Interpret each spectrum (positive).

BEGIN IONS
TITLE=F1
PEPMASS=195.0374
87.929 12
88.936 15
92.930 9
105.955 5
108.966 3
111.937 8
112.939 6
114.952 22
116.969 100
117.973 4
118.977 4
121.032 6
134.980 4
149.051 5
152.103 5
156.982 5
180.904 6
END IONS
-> Reads as inorganic or metal-containing ion. (p = 0.80). tR 3132 s.

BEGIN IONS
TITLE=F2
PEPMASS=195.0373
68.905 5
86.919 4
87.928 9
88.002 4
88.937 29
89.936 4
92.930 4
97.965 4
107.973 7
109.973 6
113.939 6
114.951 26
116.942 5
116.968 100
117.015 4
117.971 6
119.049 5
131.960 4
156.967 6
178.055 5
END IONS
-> Reads as inorganic or metal-containing ion. (p = 0.80). tR 3136 s.

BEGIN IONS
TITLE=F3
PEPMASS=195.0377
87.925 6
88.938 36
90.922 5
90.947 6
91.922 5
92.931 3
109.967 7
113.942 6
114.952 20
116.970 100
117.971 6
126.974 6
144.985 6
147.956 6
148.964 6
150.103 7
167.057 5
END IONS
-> Reads as inorganic or metal-containing ion. (p = 0.80). tR 3139 s.

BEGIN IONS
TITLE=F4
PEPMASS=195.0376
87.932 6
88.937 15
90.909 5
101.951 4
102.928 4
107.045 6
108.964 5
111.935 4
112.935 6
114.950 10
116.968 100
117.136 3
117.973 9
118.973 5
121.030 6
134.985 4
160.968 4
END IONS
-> Reads as inorganic or metal-containing ion. (p = 0.80). tR 3140 s.

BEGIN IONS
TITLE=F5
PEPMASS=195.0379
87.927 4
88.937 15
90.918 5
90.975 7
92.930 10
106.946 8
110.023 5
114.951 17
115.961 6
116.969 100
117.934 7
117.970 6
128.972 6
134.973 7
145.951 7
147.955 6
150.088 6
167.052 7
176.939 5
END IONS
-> Reads as inorganic or metal-containing ion. (p = 0.80). tR 3142 s.

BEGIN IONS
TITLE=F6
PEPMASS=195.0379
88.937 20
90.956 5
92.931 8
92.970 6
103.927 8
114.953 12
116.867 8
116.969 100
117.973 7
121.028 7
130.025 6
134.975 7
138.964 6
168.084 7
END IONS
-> Reads as inorganic or metal-containing ion. (p = 0.80). tR 3150 s.

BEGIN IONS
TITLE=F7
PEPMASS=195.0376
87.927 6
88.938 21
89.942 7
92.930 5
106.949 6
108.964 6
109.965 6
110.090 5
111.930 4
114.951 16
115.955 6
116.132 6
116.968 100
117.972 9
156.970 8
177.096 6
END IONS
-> Reads as inorganic or metal-containing ion. (p = 0.80). tR 3158 s.

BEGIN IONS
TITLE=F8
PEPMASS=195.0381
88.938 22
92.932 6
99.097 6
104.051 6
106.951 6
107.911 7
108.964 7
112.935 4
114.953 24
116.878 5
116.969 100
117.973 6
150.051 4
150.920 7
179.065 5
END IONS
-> Reads as inorganic or metal-containing ion. (p = 0.80). tR 3159 s.

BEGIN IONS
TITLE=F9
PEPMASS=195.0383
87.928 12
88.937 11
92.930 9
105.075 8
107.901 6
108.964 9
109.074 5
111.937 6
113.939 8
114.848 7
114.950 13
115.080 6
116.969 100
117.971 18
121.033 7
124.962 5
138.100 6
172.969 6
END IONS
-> Reads as inorganic or metal-containing ion. This scan alone may not settle the call. (p = 0.78). tR 3172 s.

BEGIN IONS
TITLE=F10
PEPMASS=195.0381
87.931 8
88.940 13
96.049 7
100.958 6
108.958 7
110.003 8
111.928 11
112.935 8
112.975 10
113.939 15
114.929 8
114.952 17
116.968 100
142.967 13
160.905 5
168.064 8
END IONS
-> Reads as inorganic or metal-containing ion. This scan alone may not settle the call. (p = 0.75). tR 3188 s.

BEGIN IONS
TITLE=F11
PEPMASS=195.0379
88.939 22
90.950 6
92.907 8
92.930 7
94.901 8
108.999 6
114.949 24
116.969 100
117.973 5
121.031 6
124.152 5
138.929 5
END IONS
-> Reads as inorganic or metal-containing ion. (p = 0.80). tR 3211 s.

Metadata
Organism: Pseudomonas aeruginosa
Mass spectrometer: maXis
Preparation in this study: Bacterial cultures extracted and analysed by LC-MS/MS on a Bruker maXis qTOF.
Genotype: phzF2 transposon insertion mutant
Strain: PAO1 phzF2 transposon mutant
Study: Paeruginosa PAO1 - PhzF2 metabolomics
Repository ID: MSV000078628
